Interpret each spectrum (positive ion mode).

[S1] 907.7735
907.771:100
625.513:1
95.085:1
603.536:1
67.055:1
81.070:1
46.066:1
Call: C57H104NaO6+; most likely C57H104O6 as [M+Na]+. No structure assigned. (p = 0.72).
Peak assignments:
- 67.055: C5H7+
- 81.070: C6H9+
- 95.085: C7H11+
- 603.536: C39H71O4+
- 907.771: precursor

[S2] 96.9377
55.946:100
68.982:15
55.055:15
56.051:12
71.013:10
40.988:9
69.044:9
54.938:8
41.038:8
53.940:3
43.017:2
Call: Reads as inorganic or metal-containing ion. (p = 0.80).

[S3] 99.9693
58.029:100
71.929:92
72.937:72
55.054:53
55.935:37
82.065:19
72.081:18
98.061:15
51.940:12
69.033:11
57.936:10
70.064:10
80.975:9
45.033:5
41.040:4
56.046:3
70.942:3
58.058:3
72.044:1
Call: No formula scored well. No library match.

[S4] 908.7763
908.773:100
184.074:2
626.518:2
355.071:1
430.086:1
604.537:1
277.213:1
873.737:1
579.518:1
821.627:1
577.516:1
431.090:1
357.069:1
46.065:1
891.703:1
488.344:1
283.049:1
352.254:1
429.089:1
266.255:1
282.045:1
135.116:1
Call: Mass differences fit H2O + NH3 to 873.737. By mass alone: 135.116 C10H15+, 46.065 C2H8N+. No formula scored well. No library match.

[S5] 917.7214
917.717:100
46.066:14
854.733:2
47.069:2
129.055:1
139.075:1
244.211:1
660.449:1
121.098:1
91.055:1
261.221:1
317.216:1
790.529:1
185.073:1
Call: By mass alone: 139.075 C8H11O2+, 129.055 C6H9O3+, 46.066 C2H8N+. No formula scored well. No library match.

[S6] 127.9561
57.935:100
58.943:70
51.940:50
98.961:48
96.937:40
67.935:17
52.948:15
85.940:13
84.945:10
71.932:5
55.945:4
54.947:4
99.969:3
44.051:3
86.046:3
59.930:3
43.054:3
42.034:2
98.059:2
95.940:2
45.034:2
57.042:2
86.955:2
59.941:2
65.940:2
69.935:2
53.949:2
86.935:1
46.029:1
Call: Reads as inorganic or metal-containing ion. (p = 0.80).

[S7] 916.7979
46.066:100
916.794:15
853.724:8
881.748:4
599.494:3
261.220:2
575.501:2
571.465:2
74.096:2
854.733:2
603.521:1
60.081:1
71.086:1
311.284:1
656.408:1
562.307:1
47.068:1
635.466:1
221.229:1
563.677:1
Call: Best ion formula, uncertain: C57H106NO7+. The call may need more than this one scan. (p = 0.62).
Peak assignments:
- 853.724: C55H97O6+ loss of C2H9NO
- 916.794: precursor

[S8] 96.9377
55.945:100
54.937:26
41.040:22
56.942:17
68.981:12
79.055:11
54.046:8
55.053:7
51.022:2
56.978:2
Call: Reads as inorganic or metal-containing ion. (p = 0.80).

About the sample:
Species: Homo sapiens
Instrument: 6545 Q-TOF LC/MS
Study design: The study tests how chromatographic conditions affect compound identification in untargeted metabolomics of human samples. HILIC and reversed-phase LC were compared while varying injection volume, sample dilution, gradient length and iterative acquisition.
Sample: dose: 15 uL injection
Study: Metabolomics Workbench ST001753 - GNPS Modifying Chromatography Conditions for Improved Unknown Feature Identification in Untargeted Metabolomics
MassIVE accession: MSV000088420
